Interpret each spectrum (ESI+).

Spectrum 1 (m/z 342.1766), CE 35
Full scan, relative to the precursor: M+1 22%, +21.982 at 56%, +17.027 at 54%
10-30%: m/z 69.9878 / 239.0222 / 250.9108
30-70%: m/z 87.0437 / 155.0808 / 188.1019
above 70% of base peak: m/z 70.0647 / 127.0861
Formula: undetermined. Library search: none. RT 643 s.

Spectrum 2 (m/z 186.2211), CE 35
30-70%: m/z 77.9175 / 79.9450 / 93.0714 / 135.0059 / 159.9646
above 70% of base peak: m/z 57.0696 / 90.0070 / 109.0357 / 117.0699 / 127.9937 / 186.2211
Tentative composition C12H28N+. Much of the strong signal is not assigned to this ion. RT 645 s.

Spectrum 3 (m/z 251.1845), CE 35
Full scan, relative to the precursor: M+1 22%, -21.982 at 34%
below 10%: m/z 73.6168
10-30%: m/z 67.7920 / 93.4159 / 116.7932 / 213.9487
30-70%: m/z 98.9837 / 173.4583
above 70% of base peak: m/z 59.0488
Tentative composition C12H27O5+. Much of the strong signal is not assigned to this ion. RT 646 s.

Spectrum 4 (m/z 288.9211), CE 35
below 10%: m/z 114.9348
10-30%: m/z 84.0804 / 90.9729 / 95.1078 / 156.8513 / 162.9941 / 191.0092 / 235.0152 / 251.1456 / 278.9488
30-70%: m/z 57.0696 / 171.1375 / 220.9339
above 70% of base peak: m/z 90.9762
Formula: undetermined. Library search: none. RT 647 s.

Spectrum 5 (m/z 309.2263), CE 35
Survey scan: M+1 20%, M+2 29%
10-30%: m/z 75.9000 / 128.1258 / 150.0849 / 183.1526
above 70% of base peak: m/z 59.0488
[M+H]+ of C15H32O6; best candidate, uncertain: PPG (5), CC(O)COC(C)COC(C)COC(C)COC(C)CO. A better scan would help confirm this. RT 647 s.
Candidates for C15H32O6 [M+H]+, with the chance of each: PPG (5), CC(O)COC(C)COC(C)COC(C)COC(C)CO: 0.52; other: 0.48
Annotated peaks: 59.0488 = C3H7O+

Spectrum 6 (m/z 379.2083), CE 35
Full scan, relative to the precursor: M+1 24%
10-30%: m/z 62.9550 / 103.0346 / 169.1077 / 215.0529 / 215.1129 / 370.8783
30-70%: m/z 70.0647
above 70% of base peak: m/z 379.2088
[M+H]+ of C17H26N6O4; a weak lead is Arg-Gly-Phe, NC(N)=NCCCC(N)C(=O)NCC(=O)NC(Cc1ccccc1)C(=O)O or something close to it. Likely class: Polypeptides. A better scan would help confirm this. RT 648 s.
Candidates for C17H26N6O4 [M+H]+, with the chance of each: Arg-Gly-Phe, NC(N)=NCCCC(N)C(=O)NCC(=O)NC(Cc1ccccc1)C(=O)O: 0.61; other: 0.39
Annotated peaks: 70.0647 = C4H8N+; 169.1077 = C7H13N4O+; 215.1129 = C8H15N4O3+; 379.2088 = C17H27N6O4+ precursor

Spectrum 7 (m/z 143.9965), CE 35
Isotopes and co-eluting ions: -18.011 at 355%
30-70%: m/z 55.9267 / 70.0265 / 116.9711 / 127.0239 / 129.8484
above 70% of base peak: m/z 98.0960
Likely inorganic or metal-containing ion. A better scan would help confirm this. RT 651 s.

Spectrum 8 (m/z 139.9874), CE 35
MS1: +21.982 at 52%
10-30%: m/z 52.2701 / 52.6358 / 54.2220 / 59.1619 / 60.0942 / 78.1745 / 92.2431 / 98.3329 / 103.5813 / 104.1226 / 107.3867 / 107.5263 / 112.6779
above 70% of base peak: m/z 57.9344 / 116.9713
Likely inorganic or metal-containing ion. A better scan would help confirm this. RT 652 s.

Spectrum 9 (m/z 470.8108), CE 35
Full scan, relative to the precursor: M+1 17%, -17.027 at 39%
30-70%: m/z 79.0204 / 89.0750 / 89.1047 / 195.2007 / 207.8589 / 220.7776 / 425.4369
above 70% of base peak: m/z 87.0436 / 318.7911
Likely inorganic or metal-containing ion. A better scan would help confirm this. RT 652 s.

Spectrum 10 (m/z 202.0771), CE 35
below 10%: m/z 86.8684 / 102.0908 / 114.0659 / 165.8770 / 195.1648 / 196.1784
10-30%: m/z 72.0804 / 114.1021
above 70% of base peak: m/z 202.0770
Formula: undetermined. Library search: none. The spectrum may be mixed. RT 652 s.

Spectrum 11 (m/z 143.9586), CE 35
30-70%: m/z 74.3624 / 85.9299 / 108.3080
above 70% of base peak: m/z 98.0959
Likely inorganic or metal-containing ion. A better scan would help confirm this. The spectrum may be mixed. RT 654 s.

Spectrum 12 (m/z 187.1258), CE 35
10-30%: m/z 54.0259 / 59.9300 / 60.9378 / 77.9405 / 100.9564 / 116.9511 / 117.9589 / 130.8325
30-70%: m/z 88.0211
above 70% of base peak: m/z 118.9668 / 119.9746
Tentative composition C9H19N2S+. Much of the strong signal is not assigned to this ion. The spectrum may be mixed. RT 654 s.

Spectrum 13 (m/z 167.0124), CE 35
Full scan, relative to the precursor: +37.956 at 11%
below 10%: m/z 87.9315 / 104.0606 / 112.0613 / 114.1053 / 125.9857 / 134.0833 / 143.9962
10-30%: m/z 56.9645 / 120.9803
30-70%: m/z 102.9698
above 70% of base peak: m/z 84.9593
Likely calcium adduct ion: CaC5H7N2O2+. RT 655 s.

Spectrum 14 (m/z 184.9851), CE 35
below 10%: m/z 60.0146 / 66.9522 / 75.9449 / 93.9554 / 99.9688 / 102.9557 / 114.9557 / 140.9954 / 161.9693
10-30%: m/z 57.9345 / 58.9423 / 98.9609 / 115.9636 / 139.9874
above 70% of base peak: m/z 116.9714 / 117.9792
Likely inorganic or metal-containing ion. RT 656 s.

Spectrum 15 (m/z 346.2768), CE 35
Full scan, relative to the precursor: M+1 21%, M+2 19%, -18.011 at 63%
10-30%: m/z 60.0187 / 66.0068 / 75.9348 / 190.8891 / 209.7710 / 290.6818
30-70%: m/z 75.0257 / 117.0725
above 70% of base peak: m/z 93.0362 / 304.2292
Precursor loses C3H6 to 304.2292. Formula candidates: C19H40NO2S+ (59% of fragment height). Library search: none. RT 656 s.

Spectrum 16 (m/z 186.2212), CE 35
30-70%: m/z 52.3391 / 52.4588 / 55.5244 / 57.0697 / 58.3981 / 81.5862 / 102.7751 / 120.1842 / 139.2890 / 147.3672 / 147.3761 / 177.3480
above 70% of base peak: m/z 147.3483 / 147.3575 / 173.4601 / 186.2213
The ion is C12H28N+. A better scan would help confirm this. Much of the strong signal is not assigned to this ion. RT 657 s.

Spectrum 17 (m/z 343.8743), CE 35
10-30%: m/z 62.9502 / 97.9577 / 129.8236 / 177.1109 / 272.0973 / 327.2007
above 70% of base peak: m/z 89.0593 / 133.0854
Formula: undetermined. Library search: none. The spectrum may be mixed. RT 657 s.

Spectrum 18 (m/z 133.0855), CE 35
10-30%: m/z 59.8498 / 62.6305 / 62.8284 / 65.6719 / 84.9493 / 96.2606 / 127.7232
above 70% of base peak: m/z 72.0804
The ion is C6H13O3+. A better scan would help confirm this. Much of the strong signal is not assigned to this ion. The spectrum may be mixed. RT 658 s.

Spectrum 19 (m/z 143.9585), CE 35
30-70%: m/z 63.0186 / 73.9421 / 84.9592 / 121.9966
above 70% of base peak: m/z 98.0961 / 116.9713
Likely inorganic or metal-containing ion. A better scan would help confirm this. The spectrum may be mixed. RT 658 s.

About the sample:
Sample origin: Homo sapiens
Acquired on: Obitrap ID-X Tribrid
Material: tibial bone
Clinical group: deceased body donor
Decomposition stage: Fresh
Method: HILIC, positive ESI, metabolomics
Time: 2-10 days (fresh, pre-placement)
Dataset: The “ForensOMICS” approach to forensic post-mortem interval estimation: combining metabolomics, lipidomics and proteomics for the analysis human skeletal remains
